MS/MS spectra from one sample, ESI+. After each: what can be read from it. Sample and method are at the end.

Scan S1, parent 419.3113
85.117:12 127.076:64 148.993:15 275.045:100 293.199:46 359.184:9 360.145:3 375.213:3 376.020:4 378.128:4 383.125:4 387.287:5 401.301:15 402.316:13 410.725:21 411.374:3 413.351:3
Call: Best ion formula, uncertain: C26H43O4+. Some main peaks are unassigned, so the spectrum may be mixed. Observed at 11.3 min.

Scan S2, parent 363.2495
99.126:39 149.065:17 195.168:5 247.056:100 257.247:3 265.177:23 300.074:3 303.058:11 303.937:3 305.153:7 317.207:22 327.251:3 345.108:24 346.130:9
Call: Best ion formula, uncertain: C22H35O4+. Some main peaks are unassigned, so the spectrum may be mixed. Observed at 10.9 min.

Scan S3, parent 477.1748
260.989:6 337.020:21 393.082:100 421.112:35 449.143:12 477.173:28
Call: Losses from the precursor: C2H4 to 449.143, C4H8 to 421.112. No formula scored well. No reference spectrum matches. Observed at 10.3 min.

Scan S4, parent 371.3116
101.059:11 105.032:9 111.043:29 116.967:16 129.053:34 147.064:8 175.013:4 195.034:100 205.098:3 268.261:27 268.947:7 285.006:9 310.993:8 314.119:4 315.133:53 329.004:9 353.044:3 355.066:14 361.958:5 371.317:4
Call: Likely formula C22H42O4 ([M+H]+, ion C22H43O4+). Some main peaks are unassigned, so the spectrum may be mixed. Observed at 11.3 min.

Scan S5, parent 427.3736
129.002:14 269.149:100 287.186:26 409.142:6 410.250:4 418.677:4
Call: Composition C26H51O4+; not identified further. This scan alone may not settle the call. Some main peaks are unassigned, so the spectrum may be mixed. Observed at 12.3 min.

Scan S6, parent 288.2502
106.085:100[C4H12NO2+ (loss of C12H22O)] 177.065:5 178.069:17 227.198:43[C14H27O2+ (loss of C2H7NO)] 270.240:5[C16H32NO2+ (loss of H2O)] 288.250:11[precursor]
Call: [M+H]+ of C16H33NO3; probably Lauryl diethanolamide, CCCCCCCCCCCC(=O)N(CCO)CCO or a near isomer. Class: Fatty Acyls. Observed at 9.5 min.
Ranked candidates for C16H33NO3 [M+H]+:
- Lauryl diethanolamide, CCCCCCCCCCCC(=O)N(CCO)CCO, p=0.43
- something else, p=0.57

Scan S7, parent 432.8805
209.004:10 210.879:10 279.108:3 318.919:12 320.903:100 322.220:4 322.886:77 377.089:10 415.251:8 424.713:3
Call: Likely inorganic or metal-containing ion. This scan alone may not settle the call. Observed at 11.1 min.

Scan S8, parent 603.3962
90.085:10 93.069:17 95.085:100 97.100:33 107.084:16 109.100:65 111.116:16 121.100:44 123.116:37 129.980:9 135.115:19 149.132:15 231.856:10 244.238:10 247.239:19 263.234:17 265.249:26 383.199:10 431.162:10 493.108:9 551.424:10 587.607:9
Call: Fragments with one fitting formula: 135.115 C10H15+, 123.116 C9H15+, 121.100 C9H13+, 109.100 C8H13+, 107.084 C8H11+, 97.100 C7H13+, 95.085 C7H11+, 93.069 C7H9+. No formula scored well. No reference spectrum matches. Observed at 12.1 min.

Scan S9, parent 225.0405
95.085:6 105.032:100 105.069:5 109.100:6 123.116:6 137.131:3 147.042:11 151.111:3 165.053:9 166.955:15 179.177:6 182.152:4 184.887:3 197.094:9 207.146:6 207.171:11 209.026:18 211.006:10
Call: No formula scored well. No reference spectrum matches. Observed at 11.3 min.

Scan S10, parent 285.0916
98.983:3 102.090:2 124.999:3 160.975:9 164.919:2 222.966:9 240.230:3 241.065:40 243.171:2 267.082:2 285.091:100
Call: Tentative formulas, best first: C11H18NaO7+ 0.59; C17H17O2S+ 0.19. The first would be C11H18O7 as [M+Na]+. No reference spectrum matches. Observed at 10.4 min.

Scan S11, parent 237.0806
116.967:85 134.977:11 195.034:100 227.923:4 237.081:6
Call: Likely calcium adduct ion: CaC8H21O3S+. Observed at 11.6 min.

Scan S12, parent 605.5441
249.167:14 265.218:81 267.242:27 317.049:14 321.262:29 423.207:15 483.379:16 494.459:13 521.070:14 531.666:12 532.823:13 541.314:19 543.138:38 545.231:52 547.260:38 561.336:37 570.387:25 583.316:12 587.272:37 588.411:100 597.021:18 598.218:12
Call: Composition C39H73O4+; not identified further. This scan alone may not settle the call. Some main peaks are unassigned, so the spectrum may be mixed. Observed at 10.7 min.

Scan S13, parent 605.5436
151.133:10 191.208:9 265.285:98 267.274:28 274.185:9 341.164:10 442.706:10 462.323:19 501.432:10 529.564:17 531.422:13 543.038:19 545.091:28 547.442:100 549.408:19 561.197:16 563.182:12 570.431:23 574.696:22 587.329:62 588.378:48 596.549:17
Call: Composition C39H73O4+; not identified further. This scan alone may not settle the call. Some main peaks are unassigned, so the spectrum may be mixed. Observed at 11.8 min.

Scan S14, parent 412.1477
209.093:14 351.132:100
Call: No formula scored well. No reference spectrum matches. Observed at 10.1 min.

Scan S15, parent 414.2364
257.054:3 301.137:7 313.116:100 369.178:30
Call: Losses from the precursor: C2H7N to 369.178. Tentative formulas, best first: C21H37NO5P+ 0.26. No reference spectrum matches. Observed at 10.6 min.

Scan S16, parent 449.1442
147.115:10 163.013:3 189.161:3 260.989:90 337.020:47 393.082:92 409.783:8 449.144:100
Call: Losses from the precursor: C4H8 to 393.082. Fragments with one fitting formula: 147.115 C11H15+. Tentative formulas, best first: C20H25N4O6S+ 0.14. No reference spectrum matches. Observed at 11.6 min.

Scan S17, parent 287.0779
177.066:100[C7H14O3P+ (loss of C2H7O3P)] 226.214:8 287.078:77[precursor]
Call: Best ion formula, uncertain: C9H21O6P2+. Observed at 11.2 min.
Ranked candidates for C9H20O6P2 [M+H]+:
- CCC1(COP(C)(=O)OC)COP(C)(=O)OC1, p=0.29
- something else, p=0.71

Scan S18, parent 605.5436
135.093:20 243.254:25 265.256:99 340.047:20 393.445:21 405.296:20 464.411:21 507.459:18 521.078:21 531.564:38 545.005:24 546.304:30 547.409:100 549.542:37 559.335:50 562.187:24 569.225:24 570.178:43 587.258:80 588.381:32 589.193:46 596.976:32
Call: Composition C39H73O4+; not identified further. This scan alone may not settle the call. Some main peaks are unassigned, so the spectrum may be mixed. Observed at 8.5 min.

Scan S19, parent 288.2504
106.086:100[C4H12NO2+ (loss of C12H22O)] 227.124:33 270.171:20 271.085:7
Call: [M+H]+ of C16H33NO3; a weak lead is Lauryl diethanolamide, CCCCCCCCCCCC(=O)N(CCO)CCO or something close to it. Observed at 10.6 min.
Ranked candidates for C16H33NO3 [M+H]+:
- Lauryl diethanolamide, CCCCCCCCCCCC(=O)N(CCO)CCO, p=0.56
- N-[2-(2-hydroxyethoxy)ethyl]dodecanamide, CCCCCCCCCCCC(=O)NCCOCCO, p=0.03
- something else, p=0.41

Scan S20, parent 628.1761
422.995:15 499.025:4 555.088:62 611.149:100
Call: Losses from the precursor: NH3 to 611.149. Tentative formulas, best first: C34H30NO11+ 0.48; C22H34N3O18+ 0.46. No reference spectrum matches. Observed at 9.3 min.

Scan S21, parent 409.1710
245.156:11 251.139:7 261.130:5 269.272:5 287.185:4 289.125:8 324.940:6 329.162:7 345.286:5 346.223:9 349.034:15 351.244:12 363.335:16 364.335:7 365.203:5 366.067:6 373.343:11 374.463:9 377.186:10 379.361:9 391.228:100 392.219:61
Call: Best ion formula, uncertain: C21H26N2NaO5+. Another ion of the same compound would help confirm this. Some main peaks are unassigned, so the spectrum may be mixed. Observed at 10.3 min.

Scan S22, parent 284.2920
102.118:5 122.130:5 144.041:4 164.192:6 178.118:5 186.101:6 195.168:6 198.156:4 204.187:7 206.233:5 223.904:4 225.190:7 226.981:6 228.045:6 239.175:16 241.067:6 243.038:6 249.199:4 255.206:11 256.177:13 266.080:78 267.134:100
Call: Best ion formula, uncertain: C18H38NO+. Some main peaks are unassigned, so the spectrum may be mixed. Observed at 11.4 min.

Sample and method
Species: Homo sapiens
Instrument: LTQ Orbitrap Velos
Study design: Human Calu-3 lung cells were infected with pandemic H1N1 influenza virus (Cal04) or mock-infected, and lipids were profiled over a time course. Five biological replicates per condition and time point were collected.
Material: cultured lung cells, lipid extract
Method: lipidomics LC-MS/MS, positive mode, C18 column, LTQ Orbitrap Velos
Treatment: pandemic H1N1 influenza virus (Cal04)
Time: 12 h
Extract: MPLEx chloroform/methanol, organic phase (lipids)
Strain: Calu-3
Title: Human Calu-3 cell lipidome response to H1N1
Keywords: omics, lipidomics, H7N9
